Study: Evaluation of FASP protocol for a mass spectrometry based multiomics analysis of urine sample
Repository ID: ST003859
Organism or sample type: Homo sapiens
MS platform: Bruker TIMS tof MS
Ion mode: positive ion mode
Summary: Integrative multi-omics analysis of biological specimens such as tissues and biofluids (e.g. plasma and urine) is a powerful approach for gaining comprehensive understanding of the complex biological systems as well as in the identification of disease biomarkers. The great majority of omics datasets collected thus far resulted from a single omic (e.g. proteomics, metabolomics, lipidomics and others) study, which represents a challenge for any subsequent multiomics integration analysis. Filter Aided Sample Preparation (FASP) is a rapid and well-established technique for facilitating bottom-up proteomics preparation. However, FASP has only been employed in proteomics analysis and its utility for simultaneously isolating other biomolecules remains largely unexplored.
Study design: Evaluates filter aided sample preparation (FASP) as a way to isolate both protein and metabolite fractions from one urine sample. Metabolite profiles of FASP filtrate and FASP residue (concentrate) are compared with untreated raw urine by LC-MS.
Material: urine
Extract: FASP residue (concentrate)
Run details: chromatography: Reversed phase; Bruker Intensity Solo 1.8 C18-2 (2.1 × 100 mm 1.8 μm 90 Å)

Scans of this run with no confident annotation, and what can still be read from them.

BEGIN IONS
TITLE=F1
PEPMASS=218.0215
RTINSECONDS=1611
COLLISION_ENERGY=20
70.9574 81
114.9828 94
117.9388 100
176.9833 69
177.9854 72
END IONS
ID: Reads as inorganic or metal-containing ion. (p = 0.80)

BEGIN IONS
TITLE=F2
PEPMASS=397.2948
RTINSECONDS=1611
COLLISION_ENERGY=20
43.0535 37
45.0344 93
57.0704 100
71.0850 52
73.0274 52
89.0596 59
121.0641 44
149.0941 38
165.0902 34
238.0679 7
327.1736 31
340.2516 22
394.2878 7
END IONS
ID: Best ion formula, uncertain: C23H41O5+. This scan alone may not settle the call. (p = 0.78).
Peaks: 43.0535 C3H7+; 57.0704 C4H9+; 71.0850 C5H11+; 73.0274 C3H5O2+; 121.0641 C8H9O+; 165.0902 C10H13O2+
Structure candidates for C23H40O5 [M+H]+, most likely first: 14% nonoxynol 4, CCCCCCCCCc1ccc(OCCOCCOCCOCCO)cc1; 11% CC(C)CCCCCCc1ccc(OCCOCCOCCOCCO)cc1; 75% none of these

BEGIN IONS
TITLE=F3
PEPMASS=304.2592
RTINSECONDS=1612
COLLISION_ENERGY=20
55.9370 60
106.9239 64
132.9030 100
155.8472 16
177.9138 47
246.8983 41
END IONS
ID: Best ion formula, uncertain: C18H35NNaO+. This ion alone may not settle the call. Some main peaks are unassigned, so the spectrum may be mixed.

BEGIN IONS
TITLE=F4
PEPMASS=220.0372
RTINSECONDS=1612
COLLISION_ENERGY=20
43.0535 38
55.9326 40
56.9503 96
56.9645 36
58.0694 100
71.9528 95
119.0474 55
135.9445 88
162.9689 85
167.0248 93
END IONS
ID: Reads as inorganic or metal-containing ion. (p = 0.65)

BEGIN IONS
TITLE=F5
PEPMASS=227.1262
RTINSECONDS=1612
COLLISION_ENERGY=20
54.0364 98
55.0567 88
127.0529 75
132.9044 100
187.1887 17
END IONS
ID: Best ion formula, uncertain: C12H19O4+. May be an in-source fragment. Some main peaks are unassigned, so the spectrum may be mixed.

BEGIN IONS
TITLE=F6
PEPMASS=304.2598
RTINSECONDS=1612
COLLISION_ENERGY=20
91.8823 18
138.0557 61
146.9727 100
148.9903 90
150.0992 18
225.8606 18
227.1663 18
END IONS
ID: Best ion formula, uncertain: C18H35NNaO+. This ion alone may not settle the call. Some main peaks are unassigned, so the spectrum may be mixed.

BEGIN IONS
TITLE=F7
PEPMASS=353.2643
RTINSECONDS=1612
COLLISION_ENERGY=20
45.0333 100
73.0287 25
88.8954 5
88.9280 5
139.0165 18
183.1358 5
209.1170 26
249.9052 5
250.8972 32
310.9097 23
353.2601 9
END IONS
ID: Low-mass fragments fit 73.0287 C3H5O2+, 45.0333 C2H5O+. Formula: undetermined. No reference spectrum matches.

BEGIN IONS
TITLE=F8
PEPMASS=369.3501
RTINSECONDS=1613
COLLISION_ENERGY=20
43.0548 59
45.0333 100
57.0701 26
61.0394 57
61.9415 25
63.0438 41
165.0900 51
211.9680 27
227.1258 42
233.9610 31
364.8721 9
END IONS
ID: Low-mass fragments fit 63.0438 C2H7O2+, 57.0701 C4H9+, 45.0333 C2H5O+. Formula: undetermined. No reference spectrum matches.

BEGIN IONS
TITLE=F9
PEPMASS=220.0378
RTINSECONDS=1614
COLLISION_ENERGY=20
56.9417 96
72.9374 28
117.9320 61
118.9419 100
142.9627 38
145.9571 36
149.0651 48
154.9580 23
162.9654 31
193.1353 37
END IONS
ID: Reads as inorganic or metal-containing ion. (p = 0.65)

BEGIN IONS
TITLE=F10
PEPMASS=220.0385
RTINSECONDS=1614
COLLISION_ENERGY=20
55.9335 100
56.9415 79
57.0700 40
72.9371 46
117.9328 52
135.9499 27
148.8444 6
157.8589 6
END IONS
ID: Reads as iron adduct ion (FeC7H16O4+). (p = 0.75)

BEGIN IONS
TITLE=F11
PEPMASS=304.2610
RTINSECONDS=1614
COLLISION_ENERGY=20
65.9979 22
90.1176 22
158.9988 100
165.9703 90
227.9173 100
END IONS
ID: Best ion formula, uncertain: C18H35NNaO+. This ion alone may not settle the call. Some main peaks are unassigned, so the spectrum may be mixed.

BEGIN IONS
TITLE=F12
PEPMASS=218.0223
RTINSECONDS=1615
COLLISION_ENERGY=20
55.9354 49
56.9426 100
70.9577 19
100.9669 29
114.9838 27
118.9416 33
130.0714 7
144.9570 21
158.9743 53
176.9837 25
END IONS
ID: Reads as inorganic or metal-containing ion. (p = 0.80)

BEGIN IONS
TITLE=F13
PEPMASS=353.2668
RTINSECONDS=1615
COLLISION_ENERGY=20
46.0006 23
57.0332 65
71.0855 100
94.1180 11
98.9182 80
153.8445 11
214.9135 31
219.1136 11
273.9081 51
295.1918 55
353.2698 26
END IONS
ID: Best ion formula, uncertain: C21H37O4+. This ion alone may not settle the call. The spectrum may be mixed.

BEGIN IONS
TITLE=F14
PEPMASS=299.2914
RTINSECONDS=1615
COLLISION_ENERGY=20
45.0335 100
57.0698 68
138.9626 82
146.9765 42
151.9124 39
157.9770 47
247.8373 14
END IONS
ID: Low-mass fragments fit 57.0698 C4H9+, 45.0335 C2H5O+. Formula: undetermined. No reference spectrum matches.

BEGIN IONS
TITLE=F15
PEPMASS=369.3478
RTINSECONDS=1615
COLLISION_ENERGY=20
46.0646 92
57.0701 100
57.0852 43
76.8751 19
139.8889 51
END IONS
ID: Low-mass fragments fit 57.0701 C4H9+, 46.0646 C2H8N+. Formula: undetermined. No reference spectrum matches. The spectrum may be mixed.
